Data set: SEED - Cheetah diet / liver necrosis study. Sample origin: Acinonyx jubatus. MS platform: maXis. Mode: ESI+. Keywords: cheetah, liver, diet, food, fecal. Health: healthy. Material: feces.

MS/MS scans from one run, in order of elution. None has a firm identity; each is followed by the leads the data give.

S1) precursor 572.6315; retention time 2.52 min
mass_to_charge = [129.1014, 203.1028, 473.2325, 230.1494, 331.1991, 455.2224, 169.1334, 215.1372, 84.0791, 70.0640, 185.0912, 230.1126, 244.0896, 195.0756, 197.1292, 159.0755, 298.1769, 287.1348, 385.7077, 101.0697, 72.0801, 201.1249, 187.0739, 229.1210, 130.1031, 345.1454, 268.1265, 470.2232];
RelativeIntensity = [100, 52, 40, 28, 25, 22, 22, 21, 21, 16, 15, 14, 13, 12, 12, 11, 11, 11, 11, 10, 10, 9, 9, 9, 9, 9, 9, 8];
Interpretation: Small ions: 169.1334 C9H17N2O+, 159.0755 C6H11N2O3+, 72.0801 C4H10N+.

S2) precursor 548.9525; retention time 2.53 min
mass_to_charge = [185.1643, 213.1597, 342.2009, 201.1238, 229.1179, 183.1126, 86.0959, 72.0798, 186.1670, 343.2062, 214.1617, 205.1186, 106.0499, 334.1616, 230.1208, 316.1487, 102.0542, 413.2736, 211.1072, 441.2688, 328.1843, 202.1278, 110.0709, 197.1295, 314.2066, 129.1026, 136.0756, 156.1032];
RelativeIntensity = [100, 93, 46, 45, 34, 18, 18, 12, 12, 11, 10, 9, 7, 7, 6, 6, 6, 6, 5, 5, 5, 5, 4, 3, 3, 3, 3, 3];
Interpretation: Small ions: 106.0499 C3H8NO3+, 102.0542 C4H8NO2+, 86.0959 C5H12N+. Commonly read as 86.0959 (leucine or isoleucine immonium), though other structures fit.

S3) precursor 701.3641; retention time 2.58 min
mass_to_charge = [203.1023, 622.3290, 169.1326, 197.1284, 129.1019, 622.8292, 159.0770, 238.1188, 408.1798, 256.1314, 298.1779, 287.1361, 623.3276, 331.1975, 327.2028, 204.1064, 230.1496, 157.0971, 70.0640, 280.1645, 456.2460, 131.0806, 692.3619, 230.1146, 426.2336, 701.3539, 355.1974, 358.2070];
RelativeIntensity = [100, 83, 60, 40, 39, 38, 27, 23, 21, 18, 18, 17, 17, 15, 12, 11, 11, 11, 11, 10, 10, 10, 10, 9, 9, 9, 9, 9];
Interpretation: Small ions: 157.0971 C7H13N2O2+, 131.0806 C5H11N2O2+, 129.1019 C6H13N2O+.

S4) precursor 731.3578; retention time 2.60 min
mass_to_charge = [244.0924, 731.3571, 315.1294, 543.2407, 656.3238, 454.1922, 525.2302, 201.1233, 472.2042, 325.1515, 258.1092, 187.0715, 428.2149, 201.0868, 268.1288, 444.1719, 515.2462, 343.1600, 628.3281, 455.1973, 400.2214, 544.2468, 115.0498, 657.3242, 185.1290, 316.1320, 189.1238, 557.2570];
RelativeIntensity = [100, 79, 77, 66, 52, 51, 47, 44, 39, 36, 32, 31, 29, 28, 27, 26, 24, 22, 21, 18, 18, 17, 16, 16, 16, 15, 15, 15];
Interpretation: C30H51N8O13+; most likely C30H50N8O13 as [M+H]+. No structure assigned.
Peak assignments: 115.0498: C4H7N2O2+; 189.1238: C8H17N2O3+; 201.1233: C9H17N2O3+; 258.1092: C11H12N7O+; 325.1515: C15H17N8O+; 400.2214: C22H30N3O4+; 444.1719: C17H26N5O9+; 628.3281: C27H46N7O10+ (C3H5NO3 lost); 656.3238: C28H46N7O11+ (C2H5NO2 lost); 731.3571: C30H51N8O13+ (precursor)

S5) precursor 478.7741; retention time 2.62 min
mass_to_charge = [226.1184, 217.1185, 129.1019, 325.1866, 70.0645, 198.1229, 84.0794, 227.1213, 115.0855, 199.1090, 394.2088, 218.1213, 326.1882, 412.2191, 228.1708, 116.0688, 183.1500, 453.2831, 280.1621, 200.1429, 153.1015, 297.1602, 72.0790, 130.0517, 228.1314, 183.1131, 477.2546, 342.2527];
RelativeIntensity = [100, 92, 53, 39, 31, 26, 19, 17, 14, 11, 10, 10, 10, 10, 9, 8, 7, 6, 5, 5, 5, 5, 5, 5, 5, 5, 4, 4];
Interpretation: Small ions: 153.1015 C8H13N2O+, 129.1019 C6H13N2O+, 70.0645 C4H8N+. Commonly read as 70.0645 (proline immonium), though other structures fit.

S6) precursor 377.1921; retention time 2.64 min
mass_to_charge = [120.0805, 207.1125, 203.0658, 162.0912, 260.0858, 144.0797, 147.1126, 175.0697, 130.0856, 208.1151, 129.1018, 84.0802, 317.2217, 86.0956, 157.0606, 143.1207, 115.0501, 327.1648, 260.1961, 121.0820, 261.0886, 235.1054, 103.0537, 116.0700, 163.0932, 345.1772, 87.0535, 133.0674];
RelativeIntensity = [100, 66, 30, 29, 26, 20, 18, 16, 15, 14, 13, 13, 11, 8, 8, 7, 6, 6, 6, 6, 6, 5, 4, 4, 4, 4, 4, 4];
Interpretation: Small ions: 157.0606 C6H9N2O3+, 147.1126 C6H15N2O2+, 144.0797 C10H10N+, 130.0856 C6H12NO2+, 129.1018 C6H13N2O+, 120.0805 C8H10N+, 115.0501 C4H7N2O2+, 86.0956 C5H12N+, 84.0802 C5H10N+. Commonly read as 120.0805 (phenylalanine immonium), though other structures fit.

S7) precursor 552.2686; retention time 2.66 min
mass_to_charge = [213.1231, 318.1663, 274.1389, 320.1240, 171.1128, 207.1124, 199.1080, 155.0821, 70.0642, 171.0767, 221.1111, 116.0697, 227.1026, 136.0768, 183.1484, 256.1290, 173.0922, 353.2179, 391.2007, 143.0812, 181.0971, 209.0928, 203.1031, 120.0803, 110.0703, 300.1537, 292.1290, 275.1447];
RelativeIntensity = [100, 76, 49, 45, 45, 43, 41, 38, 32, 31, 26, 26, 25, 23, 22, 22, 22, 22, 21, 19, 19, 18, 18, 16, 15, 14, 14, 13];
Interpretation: Small ions: 171.1128 C8H15N2O2+, 143.0812 C6H11N2O2+, 120.0803 C8H10N+, 116.0697 C5H10NO2+, 110.0703 C5H8N3+. Commonly read as 120.0803 (phenylalanine immonium), 110.0703 (histidine immonium), though other structures fit.

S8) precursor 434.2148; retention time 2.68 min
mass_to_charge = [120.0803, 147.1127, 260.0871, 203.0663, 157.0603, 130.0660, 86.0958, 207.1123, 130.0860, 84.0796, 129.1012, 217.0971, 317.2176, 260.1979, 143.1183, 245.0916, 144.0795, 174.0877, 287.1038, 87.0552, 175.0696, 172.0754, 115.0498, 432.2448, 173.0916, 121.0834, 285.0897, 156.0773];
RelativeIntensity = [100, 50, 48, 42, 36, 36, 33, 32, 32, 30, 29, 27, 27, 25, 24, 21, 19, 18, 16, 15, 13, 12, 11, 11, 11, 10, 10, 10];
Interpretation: Small ions: 173.0916 C7H13N2O3+, 157.0603 C6H9N2O3+, 147.1127 C6H15N2O2+, 130.0860 C6H12NO2+, 120.0803 C8H10N+, 115.0498 C4H7N2O2+, 87.0552 C3H7N2O+, 86.0958 C5H12N+. Commonly read as 120.0803 (phenylalanine immonium), 86.0958 (leucine or isoleucine immonium), though other structures fit.
